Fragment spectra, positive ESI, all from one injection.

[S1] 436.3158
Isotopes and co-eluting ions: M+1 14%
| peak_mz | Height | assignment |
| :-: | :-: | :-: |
| 376.2587 | 100 | C21H34N3O3+ (loss of C3H8O) |
What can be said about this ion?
Best ion formula, uncertain: C24H42N3O4+. A better scan would help confirm this. RT 61 s. CE 25.

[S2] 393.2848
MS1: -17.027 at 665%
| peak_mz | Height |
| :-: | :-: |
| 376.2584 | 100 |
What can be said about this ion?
Best ion formula, uncertain: C21H37N4O3+. RT 61 s. CE 25.

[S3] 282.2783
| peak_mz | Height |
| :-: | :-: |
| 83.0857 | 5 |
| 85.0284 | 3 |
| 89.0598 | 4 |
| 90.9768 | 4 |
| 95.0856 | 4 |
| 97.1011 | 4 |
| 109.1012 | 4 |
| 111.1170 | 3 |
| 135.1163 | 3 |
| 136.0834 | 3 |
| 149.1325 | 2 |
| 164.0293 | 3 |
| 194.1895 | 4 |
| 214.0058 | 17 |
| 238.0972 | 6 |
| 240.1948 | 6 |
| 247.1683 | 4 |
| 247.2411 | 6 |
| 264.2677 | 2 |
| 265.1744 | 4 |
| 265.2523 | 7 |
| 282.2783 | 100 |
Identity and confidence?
The ion is C18H36NO+. RT 62 s. CE 25.

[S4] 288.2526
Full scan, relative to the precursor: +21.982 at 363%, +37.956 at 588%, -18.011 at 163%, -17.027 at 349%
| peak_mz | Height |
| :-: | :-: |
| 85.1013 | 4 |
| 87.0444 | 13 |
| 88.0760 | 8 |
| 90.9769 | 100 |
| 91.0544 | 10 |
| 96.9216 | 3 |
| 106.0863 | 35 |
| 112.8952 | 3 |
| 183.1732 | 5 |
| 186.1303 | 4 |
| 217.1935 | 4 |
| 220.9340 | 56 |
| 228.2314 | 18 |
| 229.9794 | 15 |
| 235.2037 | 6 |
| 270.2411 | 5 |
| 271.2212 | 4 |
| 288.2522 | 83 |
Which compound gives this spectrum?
Best ion formula, uncertain: C16H34NO3+. RT 62 s. CE 25.

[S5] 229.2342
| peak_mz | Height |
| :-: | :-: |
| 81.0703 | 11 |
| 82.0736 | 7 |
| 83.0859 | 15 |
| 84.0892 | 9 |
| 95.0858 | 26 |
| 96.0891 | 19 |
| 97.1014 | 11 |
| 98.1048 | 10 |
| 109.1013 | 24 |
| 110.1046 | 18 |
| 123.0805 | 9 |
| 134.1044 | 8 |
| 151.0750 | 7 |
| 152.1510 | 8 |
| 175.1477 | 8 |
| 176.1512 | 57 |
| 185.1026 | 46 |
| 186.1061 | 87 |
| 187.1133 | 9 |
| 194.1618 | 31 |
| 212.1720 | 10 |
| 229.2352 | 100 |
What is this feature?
No confident formula. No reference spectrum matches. The spectrum may be mixed. RT 62 s. CE 25.

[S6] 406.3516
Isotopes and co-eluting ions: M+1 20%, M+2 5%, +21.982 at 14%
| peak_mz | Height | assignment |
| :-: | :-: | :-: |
| 256.2625 | 2 |  |
| 300.2892 | 16 | C18H38NO2+ |
| 344.3152 | 9 | C20H42NO3+ (loss of C2H6O2) |
| 406.3517 | 100 | precursor |
What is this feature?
[M+H]+ of C22H47NO5; a weak lead is CCCCCCCCCCCCN(CCOCCO)CCOCCOCCO or something close to it. Likely class: Organonitrogen compounds. RT 63 s. CE 25.
Structure candidates for C22H47NO5 [M+H]+, most likely first: CCCCCCCCCCCCN(CCOCCO)CCOCCOCCO 67%; none of these 33%

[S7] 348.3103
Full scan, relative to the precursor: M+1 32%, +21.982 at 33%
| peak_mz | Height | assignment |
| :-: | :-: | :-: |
| 256.2629 | 19 | C16H34NO+ (loss of C3H8O3) |
| 330.3004 | 1 | C19H40NO3+ (loss of H2O) |
| 348.3098 | 100 | precursor |
Which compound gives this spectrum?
The ion is C19H42NO4+. RT 63 s. CE 25.
Structure candidates for C19H41NO4 [M+H]+, most likely first: CCCCCCCCCCCCN(CCO)CCOCC(O)CO (in silico) 13%; none of these 87%

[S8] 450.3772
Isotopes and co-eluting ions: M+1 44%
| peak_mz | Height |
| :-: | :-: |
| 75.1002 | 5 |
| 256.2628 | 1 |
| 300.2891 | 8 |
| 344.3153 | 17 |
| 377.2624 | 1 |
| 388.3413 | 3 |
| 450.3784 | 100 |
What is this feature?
Tentative formulas, best first: C24H52NO6+ (score 0.53, explains 67%). If C24H52NO6+: main product ions: 388.3413 C22H46NO4+, 344.3153 C20H42NO3+, 300.2891 C18H38NO2+. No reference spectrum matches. RT 63 s. CE 25.

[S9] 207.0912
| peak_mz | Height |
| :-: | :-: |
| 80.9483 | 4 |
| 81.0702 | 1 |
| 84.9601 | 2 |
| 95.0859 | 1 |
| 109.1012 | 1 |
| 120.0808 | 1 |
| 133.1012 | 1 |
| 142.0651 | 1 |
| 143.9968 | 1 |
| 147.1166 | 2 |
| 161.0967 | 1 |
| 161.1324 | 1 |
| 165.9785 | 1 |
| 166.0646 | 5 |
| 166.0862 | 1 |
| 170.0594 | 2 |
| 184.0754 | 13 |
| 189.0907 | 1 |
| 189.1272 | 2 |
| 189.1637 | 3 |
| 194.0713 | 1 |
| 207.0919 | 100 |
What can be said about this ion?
Probably not a sample metabolite as such: calcium adduct ion, CaC8H15N4+. RT 63 s. CE 25.

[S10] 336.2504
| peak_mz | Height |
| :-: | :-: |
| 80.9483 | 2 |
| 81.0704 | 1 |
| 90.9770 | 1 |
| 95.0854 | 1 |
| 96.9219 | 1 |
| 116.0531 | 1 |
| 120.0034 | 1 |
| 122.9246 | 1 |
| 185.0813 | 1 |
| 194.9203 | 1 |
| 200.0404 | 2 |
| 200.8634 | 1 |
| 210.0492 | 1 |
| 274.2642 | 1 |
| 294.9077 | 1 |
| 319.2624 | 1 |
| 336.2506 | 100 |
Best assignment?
By mass alone: 95.0854 C7H11+, 81.0704 C6H9+. No confident formula. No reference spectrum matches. RT 63 s. CE 25.

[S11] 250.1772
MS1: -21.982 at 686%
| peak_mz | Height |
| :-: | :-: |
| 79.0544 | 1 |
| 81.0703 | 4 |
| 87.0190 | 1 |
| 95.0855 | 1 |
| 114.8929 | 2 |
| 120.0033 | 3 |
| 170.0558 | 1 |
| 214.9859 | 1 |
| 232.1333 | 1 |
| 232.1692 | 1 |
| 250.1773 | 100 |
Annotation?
The ion is C13H25NNaO2+. This ion alone may not settle the call. RT 63 s. CE 25.

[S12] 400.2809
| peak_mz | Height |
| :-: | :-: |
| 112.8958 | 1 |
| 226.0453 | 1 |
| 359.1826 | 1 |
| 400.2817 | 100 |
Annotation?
Best ion formula, uncertain: C20H43KNO4+. This ion alone may not settle the call. RT 64 s. CE 25.

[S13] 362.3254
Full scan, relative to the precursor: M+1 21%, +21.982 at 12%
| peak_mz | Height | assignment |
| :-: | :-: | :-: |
| 256.2632 | 3 | C16H34NO+ |
| 300.2893 | 7 | C18H38NO2+ (loss of C2H6O2) |
| 344.3156 | 1 | C20H42NO3+ (loss of H2O) |
| 362.3256 | 100 | precursor |
Identity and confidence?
Likely formula C20H43NO4 ([M+H]+, ion C20H44NO4+). RT 64 s. CE 25.
Structure candidates for C20H43NO4 [M+H]+, most likely first: CCCCCCCCCCCCN(CCOCCO)CCOCCO 36%; none of these 64%

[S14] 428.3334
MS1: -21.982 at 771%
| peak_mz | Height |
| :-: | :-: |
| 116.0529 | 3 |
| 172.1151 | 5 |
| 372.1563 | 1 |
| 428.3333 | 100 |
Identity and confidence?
The ion is C22H47NNaO5+. This ion alone may not settle the call. RT 64 s. CE 25.

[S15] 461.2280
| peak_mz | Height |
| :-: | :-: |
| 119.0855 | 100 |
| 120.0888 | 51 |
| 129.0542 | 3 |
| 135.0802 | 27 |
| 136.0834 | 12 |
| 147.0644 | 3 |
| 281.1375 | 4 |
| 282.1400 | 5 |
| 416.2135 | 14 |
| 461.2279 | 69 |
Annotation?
By mass alone: 135.0802 C9H11O+, 119.0855 C9H11+. No confident formula. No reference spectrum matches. The spectrum may be mixed. RT 64 s. CE 25.

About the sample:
Species: Homo sapiens
Instrument: ABI Sciex 6600 TripleTOF
This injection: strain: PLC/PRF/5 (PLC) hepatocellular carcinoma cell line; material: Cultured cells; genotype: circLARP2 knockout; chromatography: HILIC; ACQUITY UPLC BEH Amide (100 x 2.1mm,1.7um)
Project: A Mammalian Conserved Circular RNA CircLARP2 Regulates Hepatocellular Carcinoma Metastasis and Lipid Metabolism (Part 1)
